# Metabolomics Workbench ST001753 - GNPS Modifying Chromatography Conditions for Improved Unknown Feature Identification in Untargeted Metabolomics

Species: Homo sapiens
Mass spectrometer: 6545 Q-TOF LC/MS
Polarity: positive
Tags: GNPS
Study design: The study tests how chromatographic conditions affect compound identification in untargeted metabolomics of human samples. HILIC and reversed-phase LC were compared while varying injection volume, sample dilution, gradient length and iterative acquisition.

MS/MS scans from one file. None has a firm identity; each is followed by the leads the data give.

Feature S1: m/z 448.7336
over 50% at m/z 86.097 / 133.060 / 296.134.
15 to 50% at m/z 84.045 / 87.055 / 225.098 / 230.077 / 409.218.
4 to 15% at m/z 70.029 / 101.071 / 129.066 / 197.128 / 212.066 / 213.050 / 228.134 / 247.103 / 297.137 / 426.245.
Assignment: Low-mass fragments fit 101.071 C4H9N2O+, 87.055 C3H7N2O+, 86.097 C5H12N+, 84.045 C4H6NO+, 70.029 C3H4NO+.

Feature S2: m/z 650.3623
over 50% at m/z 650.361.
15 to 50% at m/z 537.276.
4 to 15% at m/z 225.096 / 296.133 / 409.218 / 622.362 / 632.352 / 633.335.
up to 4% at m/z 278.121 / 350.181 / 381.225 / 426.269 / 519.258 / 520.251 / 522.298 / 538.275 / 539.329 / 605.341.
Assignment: Ion formula probably C29H48N9O8+. Likely class: Carboxylic acids and derivatives.
Peak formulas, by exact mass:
  225.096 C8H17O7+
  278.121 C7H16N7O5+
  296.133 C11H22NO8+
  381.225 C21H33O6+
  409.218 C18H29N6O5+
  426.269 C20H36N5O5+
  520.251 C23H34N7O7+
  522.298 C19H40N9O8+
  537.276 C23H37N8O7+
  538.275 C27H36N7O5+
  539.329 C24H43N8O6+
  605.341 C28H45N8O7+ (CH3NO lost)
  632.352 C29H46N9O7+ (H2O lost)
  633.335 C29H45N8O8+ (NH3 lost)
  650.361 precursor

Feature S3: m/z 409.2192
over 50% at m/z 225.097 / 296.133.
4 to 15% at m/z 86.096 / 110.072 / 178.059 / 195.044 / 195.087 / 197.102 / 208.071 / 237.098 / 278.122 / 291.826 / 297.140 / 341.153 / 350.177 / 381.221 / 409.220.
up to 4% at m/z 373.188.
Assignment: Ion formula probably C18H29N6O5+.

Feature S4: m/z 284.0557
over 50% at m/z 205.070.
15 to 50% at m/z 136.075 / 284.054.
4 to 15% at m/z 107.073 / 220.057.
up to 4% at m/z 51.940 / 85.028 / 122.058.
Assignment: [M+H]+ of C10H12F3NO3S; best candidate, uncertain: Cc1c(OCC(F)(F)F)ccnc1CS(C)(=O)=O. Likely class: Pyridines and derivatives.
Candidates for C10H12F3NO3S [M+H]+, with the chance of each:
  Cc1c(OCC(F)(F)F)ccnc1CS(C)(=O)=O: 56%
  Cc1c(OCC(F)(F)F)ccnc1CS(=O)CO: 8%
  other: 36%
Peak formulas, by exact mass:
  136.075 C8H10NO+
  205.070 C9H10F3NO+•
  220.057 C9H9F3NO2+ (CH4OS lost)
  284.054 precursor

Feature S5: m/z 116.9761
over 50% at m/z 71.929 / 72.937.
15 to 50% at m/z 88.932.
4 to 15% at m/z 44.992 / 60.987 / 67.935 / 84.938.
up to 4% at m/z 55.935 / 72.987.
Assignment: Reads as inorganic or metal-containing ion.

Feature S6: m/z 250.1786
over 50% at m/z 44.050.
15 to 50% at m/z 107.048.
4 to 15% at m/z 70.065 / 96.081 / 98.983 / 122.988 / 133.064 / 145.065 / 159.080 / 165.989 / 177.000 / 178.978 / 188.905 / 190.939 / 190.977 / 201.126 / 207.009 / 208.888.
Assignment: Low-mass fragments fit 96.081 C6H10N+, 70.065 C4H8N+, 44.050 C2H6N+.

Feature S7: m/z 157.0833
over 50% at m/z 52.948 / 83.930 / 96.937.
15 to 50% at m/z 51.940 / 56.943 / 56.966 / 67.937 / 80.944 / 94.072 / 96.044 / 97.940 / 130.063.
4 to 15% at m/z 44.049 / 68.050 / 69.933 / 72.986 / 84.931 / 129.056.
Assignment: Low-mass fragments fit 96.044 C5H6NO+.

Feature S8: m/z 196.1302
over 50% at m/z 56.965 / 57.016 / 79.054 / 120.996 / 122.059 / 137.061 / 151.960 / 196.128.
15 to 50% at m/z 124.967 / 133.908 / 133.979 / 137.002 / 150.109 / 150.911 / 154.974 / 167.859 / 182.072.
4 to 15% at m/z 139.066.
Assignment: Not annotated.

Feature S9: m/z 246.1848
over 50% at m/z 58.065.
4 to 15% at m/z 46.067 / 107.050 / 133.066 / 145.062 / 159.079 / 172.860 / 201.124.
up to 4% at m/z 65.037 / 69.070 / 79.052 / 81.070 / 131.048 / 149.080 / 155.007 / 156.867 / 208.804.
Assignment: Tentative formulas, best first: C16H24NO+ (score 0.15, explains 27%). Low-mass fragments fit 58.065 C3H8N+.

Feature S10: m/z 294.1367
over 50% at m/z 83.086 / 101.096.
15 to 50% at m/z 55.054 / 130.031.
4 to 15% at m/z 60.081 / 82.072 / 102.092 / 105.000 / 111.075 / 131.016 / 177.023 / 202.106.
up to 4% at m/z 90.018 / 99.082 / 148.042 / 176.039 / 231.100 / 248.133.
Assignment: Likely formula C12H23NO5S ([M+H]+, ion C12H24NO5S+). Likely class: Carboxylic acids and derivatives.
Candidates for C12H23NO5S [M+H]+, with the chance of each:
  NC(CSCCC(=O)OCCCCCCO)C(=O)O (in silico): 18%
  other: 82%
Peak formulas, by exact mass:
  55.054 C4H7+
  60.081 C3H10N+
  83.086 C6H11+
  101.096 C6H13O+
  102.092 C5H12NO+
  105.000 C3H5O2S+
  130.031 C5H8NOS+
  131.016 C5H7O2S+
  202.106 C9H16NO4+ (C3H8OS lost)

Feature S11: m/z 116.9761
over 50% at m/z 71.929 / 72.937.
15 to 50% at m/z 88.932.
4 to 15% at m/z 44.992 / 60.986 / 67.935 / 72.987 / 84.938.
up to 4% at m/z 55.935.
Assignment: Reads as inorganic or metal-containing ion.

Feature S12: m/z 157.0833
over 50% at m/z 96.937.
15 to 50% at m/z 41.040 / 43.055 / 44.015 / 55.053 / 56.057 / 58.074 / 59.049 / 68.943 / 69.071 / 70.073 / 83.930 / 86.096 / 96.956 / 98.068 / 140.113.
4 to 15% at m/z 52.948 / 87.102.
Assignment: Low-mass fragments fit 59.049 C3H7O+, 43.055 C3H7+.

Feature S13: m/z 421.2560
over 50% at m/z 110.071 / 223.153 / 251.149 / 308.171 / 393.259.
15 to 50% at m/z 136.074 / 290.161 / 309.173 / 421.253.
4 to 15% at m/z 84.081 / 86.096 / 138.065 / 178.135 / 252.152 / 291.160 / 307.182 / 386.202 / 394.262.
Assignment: Tentative formulas, best first: C20H33N6O4+ (score 0.12, explains 71%). Mass differences fit CO to 393.259. Low-mass fragments fit 110.071 C5H8N3+, 86.096 C5H12N+, 84.081 C5H10N+.

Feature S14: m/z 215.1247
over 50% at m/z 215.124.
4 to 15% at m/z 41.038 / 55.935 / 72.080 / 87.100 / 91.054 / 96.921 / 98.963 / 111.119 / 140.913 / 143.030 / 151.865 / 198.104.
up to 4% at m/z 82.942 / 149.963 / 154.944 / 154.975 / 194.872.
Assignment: Low-mass fragments fit 72.080 C4H10N+.

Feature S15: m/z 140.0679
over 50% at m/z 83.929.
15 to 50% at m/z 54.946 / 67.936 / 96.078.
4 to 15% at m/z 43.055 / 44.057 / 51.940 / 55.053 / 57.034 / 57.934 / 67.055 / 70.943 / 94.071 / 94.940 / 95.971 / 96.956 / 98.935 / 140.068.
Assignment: Reads as inorganic or metal-containing ion.
